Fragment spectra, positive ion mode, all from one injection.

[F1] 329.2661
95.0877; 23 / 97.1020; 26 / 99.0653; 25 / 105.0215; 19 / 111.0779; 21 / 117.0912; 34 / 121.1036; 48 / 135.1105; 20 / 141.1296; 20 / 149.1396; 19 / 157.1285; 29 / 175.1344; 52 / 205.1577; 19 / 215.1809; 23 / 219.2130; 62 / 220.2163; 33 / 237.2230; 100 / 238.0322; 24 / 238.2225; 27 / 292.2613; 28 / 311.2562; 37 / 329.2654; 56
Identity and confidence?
Composition C19H37O4+; not identified further. This scan alone may not settle the call. Some main peaks are unassigned, so the spectrum may be mixed. tR 408 s.

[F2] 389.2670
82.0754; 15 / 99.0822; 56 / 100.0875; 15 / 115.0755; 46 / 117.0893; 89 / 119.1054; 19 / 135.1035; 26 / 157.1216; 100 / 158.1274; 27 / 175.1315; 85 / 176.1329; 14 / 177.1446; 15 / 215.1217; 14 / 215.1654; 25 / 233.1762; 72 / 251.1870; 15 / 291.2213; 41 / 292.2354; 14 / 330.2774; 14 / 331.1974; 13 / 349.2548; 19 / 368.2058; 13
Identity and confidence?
Low-mass fragments fit 119.1054 C6H15O2+, 99.0822 C6H11O+. No confident formula. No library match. tR 408 s.

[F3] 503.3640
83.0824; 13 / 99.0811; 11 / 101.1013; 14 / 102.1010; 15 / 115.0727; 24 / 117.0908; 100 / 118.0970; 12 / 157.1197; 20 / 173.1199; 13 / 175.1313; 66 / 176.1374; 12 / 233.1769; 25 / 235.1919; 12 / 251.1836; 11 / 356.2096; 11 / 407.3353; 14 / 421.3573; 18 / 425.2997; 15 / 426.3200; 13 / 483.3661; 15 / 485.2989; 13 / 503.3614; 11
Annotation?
Low-mass fragments fit 102.1010 C4H12N3+. No confident formula. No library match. tR 411 s.

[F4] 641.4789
89.0595; 69 C4H9O2+ / 97.1006; 25 C7H13+ / 127.1451; 11 / 133.0863; 32 C6H13O3+ / 135.0980; 15 / 161.1167; 13 C8H17O3+ / 177.1120; 27 C8H17O4+ / 183.2114; 18 C13H27+ / 221.1399; 13 C10H21O5+ / 239.1506; 13 C10H23O6+ / 255.1974; 14 C15H27O3+ / 255.2302; 83 C16H31O2+ / 271.2629; 23 C17H35O2+ / 283.1758; 15 C12H27O7+ / 315.2872; 24 C19H39O3+ / 316.2833; 13 / 337.1116; 10 / 371.2711; 11 / 435.3242; 16 / 459.2773; 17 C20H43O11+ / 625.4611; 11 / 641.4804; 100 C33H69O11+ precursor
What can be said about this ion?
Ion C33H69O11+, likely [M+H]+ of C33H68O11; structure open. This scan alone may not settle the call. Confidence 0.77. tR 415 s.
Possible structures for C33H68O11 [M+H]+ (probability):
  C13-Alcohol-10-ethoxylate, CCCCCCCCCCCCCOCCOCCOCCOCCOCCOCCOCCOCCOCCOCCO (12%)
  CC(C)CCCCCCCCCCOCCOCCOCCOCCOCCOCCOCCOCCOCCOCCO (4%)
  not listed (84%)

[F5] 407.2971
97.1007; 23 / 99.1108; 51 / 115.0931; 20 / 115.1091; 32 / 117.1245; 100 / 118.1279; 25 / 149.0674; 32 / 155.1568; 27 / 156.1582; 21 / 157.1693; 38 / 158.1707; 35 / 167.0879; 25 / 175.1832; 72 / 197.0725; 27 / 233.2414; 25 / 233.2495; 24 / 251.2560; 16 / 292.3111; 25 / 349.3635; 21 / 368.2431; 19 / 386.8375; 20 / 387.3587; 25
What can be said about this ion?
Tentative composition C21H43O7+. This scan alone may not settle the call. Some main peaks are unassigned, so the spectrum may be mixed. tR 425 s.

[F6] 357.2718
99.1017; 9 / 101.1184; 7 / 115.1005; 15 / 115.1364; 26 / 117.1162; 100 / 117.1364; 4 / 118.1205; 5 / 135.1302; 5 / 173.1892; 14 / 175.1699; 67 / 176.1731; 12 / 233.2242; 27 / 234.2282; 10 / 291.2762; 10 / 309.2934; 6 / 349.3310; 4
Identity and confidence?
Low-mass fragments fit 173.1892 C11H25O+. Candidate ion formulas, none certain: C19H37N2O4+ 0.09. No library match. tR 426 s.

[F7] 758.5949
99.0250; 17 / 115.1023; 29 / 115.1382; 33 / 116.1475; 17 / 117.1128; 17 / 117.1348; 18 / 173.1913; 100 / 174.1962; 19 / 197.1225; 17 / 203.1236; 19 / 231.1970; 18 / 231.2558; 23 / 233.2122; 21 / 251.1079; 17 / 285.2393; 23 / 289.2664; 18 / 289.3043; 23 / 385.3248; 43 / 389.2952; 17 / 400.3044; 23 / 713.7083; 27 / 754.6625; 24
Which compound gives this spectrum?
Low-mass fragments fit 173.1913 C11H25O+, 117.1128 C4H13N4+. No confident formula. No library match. tR 426 s.

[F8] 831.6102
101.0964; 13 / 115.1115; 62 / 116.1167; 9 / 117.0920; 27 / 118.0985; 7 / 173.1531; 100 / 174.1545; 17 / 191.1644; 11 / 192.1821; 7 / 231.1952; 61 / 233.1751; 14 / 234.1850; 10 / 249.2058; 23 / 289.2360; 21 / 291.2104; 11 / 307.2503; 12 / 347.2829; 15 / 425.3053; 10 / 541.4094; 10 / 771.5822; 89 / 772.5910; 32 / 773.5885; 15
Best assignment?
Low-mass fragments fit 118.0985 C4H12N3O+. No confident formula. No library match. tR 440 s.

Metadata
Organism: Homo sapiens
Mass spectrometer: maXis
Sample: time: Week 3; method: reverse phase C18, positive ESI, Maxis Impact II; clinical group: healthy; material: skin swab, armpit
Dataset: Lululemon clothes study
Accession: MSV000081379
